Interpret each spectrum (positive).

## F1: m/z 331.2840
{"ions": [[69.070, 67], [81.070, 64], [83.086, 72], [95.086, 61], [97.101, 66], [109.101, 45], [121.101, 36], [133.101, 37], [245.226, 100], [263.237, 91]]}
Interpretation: Tentatively methyl 10,18-dihydroxyoctadecanoate, COC(=O)CCCCCCCCC(O)CCCCCCCCO or a related isomer (C19H38O4, [M+H]+). Likely class: Fatty Acyls. It comes off at 6.2 min.
Peak assignments: m/z 69.070 C5H9+; m/z 81.070 C6H9+; m/z 83.086 C6H11+; m/z 95.086 C7H11+; m/z 97.101 C7H13+; m/z 109.101 C8H13+; m/z 121.101 C9H13+; m/z 133.101 C10H13+; m/z 245.226 C18H29+ (loss of CH10O4); m/z 263.237 C18H31O+ (loss of CH8O3)
Chance of each structure for C19H38O4 [M+H]+: methyl 9,18-dihydroxyoctadecanoate, COC(=O)CCCCCCCC(O)CCCCCCCCCO: 0.18; methyl 10,18-dihydroxyoctadecanoate, COC(=O)CCCCCCCCC(O)CCCCCCCCO: 0.16; methyl 9,10-dihydroxyoctadecanoate, CCCCCCCCC(O)C(O)CCCCCCCC(=O)OC: 0.04; none of these: 0.62

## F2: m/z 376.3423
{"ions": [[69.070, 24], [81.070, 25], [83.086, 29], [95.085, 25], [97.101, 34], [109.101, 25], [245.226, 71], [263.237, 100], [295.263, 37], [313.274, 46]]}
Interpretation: Ion C21H46NO4+, likely [M+NH4]+ of C21H42O4; structure open. Likely class: Fatty Acyls. It comes off at 6.2 min.
Peak assignments: m/z 69.070 C5H9+; m/z 81.070 C6H9+; m/z 83.086 C6H11+; m/z 95.085 C7H11+; m/z 97.101 C7H13+; m/z 109.101 C8H13+; m/z 245.226 C18H29+; m/z 263.237 C18H31O+; m/z 295.263 C19H35O2+ (loss of C2H11NO2); m/z 313.274 C19H37O3+ (loss of C2H9NO)
Chance of each structure for C21H42O4 [M+NH4]+: methyl 9,10-dimethoxyoctadecanoate, CCCCCCCCC(OC)C(CCCCCCCC(=O)OC)OC: 0.06; CCCCCCC(CCC(CCCCCCCC(=O)OC)OC)OC (in silico): 0.05; none of these: 0.89

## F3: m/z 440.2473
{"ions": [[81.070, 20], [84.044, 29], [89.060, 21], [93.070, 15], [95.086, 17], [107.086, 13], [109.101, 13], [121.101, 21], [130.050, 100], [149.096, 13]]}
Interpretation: Tentative composition C23H38NO5S+. It comes off at 6.3 min.
Peak assignments: m/z 81.070 C6H9+; m/z 84.044 C4H6NO+; m/z 93.070 C7H9+; m/z 95.086 C7H11+; m/z 107.086 C8H11+; m/z 109.101 C8H13+; m/z 121.101 C9H13+; m/z 130.050 C5H8NO3+; m/z 149.096 C10H13O+

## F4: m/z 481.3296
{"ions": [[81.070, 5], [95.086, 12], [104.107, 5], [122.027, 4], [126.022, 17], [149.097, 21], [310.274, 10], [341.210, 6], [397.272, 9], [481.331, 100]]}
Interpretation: Tentative composition C29H46NaO4+. This ion alone may not settle the call. It comes off at 6.3 min.
Peak assignments: m/z 81.070 C6H9+; m/z 95.086 C7H11+; m/z 149.097 C10H13O+; m/z 397.272 C24H38NaO3+ (loss of C5H8O); m/z 481.331 precursor

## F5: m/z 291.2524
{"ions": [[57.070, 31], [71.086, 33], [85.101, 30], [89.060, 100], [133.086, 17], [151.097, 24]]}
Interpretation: [M+H]+ of C16H34O4; probably 2-[2-(2-decoxyethoxy)ethoxy]ethanol, CCCCCCCCCCOCCOCCOCCO or a near isomer. Likely class: Organooxygen compounds. It comes off at 6.3 min.
Peak assignments: m/z 57.070 C4H9+; m/z 71.086 C5H11+; m/z 85.101 C6H13+; m/z 151.097 C6H15O4+
Chance of each structure for C16H34O4 [M+H]+: 2-[2-(2-decoxyethoxy)ethoxy]ethanol, CCCCCCCCCCOCCOCCOCCO: 0.73; none of these: 0.27

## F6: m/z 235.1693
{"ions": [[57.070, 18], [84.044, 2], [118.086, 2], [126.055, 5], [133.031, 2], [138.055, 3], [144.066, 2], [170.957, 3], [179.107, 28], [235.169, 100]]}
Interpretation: Tentatively 3,5-Ditert-butyl-4-hydroxybenzaldehyde, CC(C)(C)c1cc(C=O)cc(C(C)(C)C)c1O (C15H22O2, [M+H]+). This scan alone may not settle the call. It comes off at 6.3 min.
Peak assignments: m/z 57.070 C4H9+; m/z 179.107 C11H15O2+ (loss of C4H8); m/z 235.169 precursor
Chance of each structure for C15H22O2 [M+H]+: 3,5-Ditert-butyl-4-hydroxybenzaldehyde, CC(C)(C)c1cc(C=O)cc(C(C)(C)C)c1O: 0.65; 3,5-Di-tert-butylsalicylaldehyde, CC(C)(C)c1cc(C=O)c(O)c(C(C)(C)C)c1: 0.17; 3,5-Di-tert-butylbenzoic acid, CC(C)(C)c1cc(C(=O)O)cc(C(C)(C)C)c1: 0.03; none of these: 0.15

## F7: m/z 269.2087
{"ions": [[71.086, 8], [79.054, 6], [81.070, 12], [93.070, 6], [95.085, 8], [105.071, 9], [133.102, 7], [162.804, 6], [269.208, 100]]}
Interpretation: Tentatively 2-(2-decoxyethoxy)ethanol, CCCCCCCCCCOCCOCCO or a related isomer (C14H30O3, [M+Na]+). Likely class: Organooxygen compounds. This ion alone may not settle the call. It comes off at 6.3 min.
Peak assignments: m/z 71.086 C5H11+; m/z 79.054 C6H7+; m/z 81.070 C6H9+; m/z 93.070 C7H9+; m/z 95.085 C7H11+; m/z 269.208 precursor

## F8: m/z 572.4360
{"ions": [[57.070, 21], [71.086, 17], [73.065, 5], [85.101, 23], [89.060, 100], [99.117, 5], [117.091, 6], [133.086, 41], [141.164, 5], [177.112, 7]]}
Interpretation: Tentatively CCCCCCCCCCOCCOCCOCCOCCOCCOCCOCCOCCOCCO or a related isomer (C28H58O10, [M+NH4]+). Likely class: Organooxygen compounds. It comes off at 6.3 min.
Peak assignments: m/z 57.070 C4H9+; m/z 71.086 C5H11+; m/z 73.065 C4H9O+; m/z 85.101 C6H13+; m/z 89.060 C4H9O2+; m/z 99.117 C7H15+; m/z 117.091 C6H13O2+; m/z 133.086 C6H13O3+; m/z 141.164 C10H21+; m/z 177.112 C8H17O4+
Chance of each structure for C28H58O10 [M+NH4]+: CCCCCCCCCCOCCOCCOCCOCCOCCOCCOCCOCCOCCO: 0.53; CC(C)CCCCCCCOCCOCCOCCOCCOCCOCCOCCOCCOCCO: 0.04; none of these: 0.43

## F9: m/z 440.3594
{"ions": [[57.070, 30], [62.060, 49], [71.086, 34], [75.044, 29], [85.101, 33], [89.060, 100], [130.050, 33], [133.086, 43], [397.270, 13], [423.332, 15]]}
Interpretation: Tentative composition C22H50NO7+. Likely class: Organooxygen compounds. This scan alone may not settle the call. It comes off at 6.3 min.
Peak assignments: m/z 57.070 C4H9+; m/z 71.086 C5H11+; m/z 75.044 C3H7O2+; m/z 85.101 C6H13+; m/z 89.060 C4H9O2+; m/z 133.086 C6H13O3+; m/z 423.332 C22H47O7+ (loss of NH3)

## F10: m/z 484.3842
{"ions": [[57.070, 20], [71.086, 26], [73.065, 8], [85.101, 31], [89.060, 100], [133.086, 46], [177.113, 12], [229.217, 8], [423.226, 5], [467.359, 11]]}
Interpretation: Tentatively CCCCCCCCCCOCCOCCOCCOCCOCCOCCOCCO or a related isomer (C24H50O8, [M+NH4]+). Likely class: Organooxygen compounds. It comes off at 6.3 min.
Peak assignments: m/z 57.070 C4H9+; m/z 71.086 C5H11+; m/z 73.065 C4H9O+; m/z 85.101 C6H13+; m/z 89.060 C4H9O2+; m/z 133.086 C6H13O3+; m/z 177.113 C8H17O4+; m/z 229.217 C14H29O2+; m/z 467.359 C24H51O8+ (loss of NH3)
Chance of each structure for C24H50O8 [M+NH4]+: CCCCCCCCCCOCCOCCOCCOCCOCCOCCOCCO: 0.67; none of these: 0.33

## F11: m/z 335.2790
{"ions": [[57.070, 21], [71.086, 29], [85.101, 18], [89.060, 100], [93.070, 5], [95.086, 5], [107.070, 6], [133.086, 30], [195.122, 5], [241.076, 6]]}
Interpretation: Tentatively 2-[2-[2-(2-decoxyethoxy)ethoxy]ethoxy]ethanol, CCCCCCCCCCOCCOCCOCCOCCO or a related isomer (C18H38O5, [M+H]+). Likely class: Organooxygen compounds. It comes off at 6.3 min.
Peak assignments: m/z 57.070 C4H9+; m/z 71.086 C5H11+; m/z 85.101 C6H13+; m/z 93.070 C7H9+; m/z 95.086 C7H11+; m/z 107.070 C4H11O3+; m/z 195.122 C8H19O5+
Chance of each structure for C18H38O5 [M+H]+: 2-[2-[2-(2-decoxyethoxy)ethoxy]ethoxy]ethanol, CCCCCCCCCCOCCOCCOCCOCCO: 0.68; none of these: 0.32

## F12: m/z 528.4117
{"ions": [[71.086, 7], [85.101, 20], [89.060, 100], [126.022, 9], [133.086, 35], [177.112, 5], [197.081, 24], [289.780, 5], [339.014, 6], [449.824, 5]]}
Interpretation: Tentatively CCCCCCCCCCOCCOCCOCCOCCOCCOCCOCCOCCO or a related isomer (C26H54O9, [M+NH4]+). Likely class: Organooxygen compounds. It comes off at 6.3 min.
Peak assignments: m/z 71.086 C5H11+; m/z 85.101 C6H13+; m/z 89.060 C4H9O2+; m/z 133.086 C6H13O3+; m/z 177.112 C8H17O4+; m/z 197.081 C10H13O4+
Chance of each structure for C26H54O9 [M+NH4]+: CCCCCCCCCCOCCOCCOCCOCCOCCOCCOCCOCCO: 0.67; none of these: 0.33

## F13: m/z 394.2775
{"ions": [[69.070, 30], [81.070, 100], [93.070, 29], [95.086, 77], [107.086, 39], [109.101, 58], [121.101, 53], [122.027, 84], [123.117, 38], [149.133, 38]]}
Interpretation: Tentatively S-geranylgeranyl-cysteine, CC(C)=CCCC(C)=CCCC(C)=CCCC(C)=CCSCC(N)C(=O)O (C23H39NO2S, [M+H]+). Likely class: Prenol lipids. It comes off at 6.3 min.
Peak assignments: m/z 69.070 C5H9+; m/z 81.070 C6H9+; m/z 93.070 C7H9+; m/z 95.086 C7H11+; m/z 107.086 C8H11+; m/z 109.101 C8H13+; m/z 121.101 C9H13+; m/z 122.027 C3H8NO2S+; m/z 123.117 C9H15+; m/z 149.133 C11H17+
Chance of each structure for C23H39NO2S [M+H]+: S-geranylgeranyl-cysteine, CC(C)=CCCC(C)=CCCC(C)=CCCC(C)=CCSCC(N)C(=O)O: 0.59; CC(C)=CCCC(C)=CCC(C=C(C)CCC=C(C)C)SCC(N)C(=O)O: 0.06; CC(C)=CCCC(C)=CCCC(C)=CCCC(C)=CCNC(CS)C(=O)O: 0.05; CC(C)=CCCC(C)=CCCC(C)=CCCC(C)=CCOC(=O)C(N)CS: 0.03; none of these: 0.27

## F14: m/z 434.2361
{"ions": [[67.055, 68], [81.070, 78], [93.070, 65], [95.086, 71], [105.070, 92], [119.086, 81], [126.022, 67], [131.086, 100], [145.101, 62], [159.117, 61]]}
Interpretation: Tentatively the lipid FA 22:7 amide of taurine (C24H35NO4S, [M+H]+). This scan alone may not settle the call. It comes off at 6.3 min.
Peak assignments: m/z 67.055 C5H7+; m/z 81.070 C6H9+; m/z 93.070 C7H9+; m/z 95.086 C7H11+; m/z 105.070 C8H9+; m/z 119.086 C9H11+; m/z 126.022 C2H8NO3S+; m/z 131.086 C10H11+; m/z 145.101 C11H13+; m/z 159.117 C12H15+

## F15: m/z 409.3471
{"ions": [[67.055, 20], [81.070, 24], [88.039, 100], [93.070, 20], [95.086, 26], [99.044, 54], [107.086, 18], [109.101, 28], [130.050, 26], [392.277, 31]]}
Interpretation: The ion is C29H45O+. This scan alone may not settle the call. Some main peaks are unassigned, so the spectrum may be mixed. It comes off at 6.4 min.
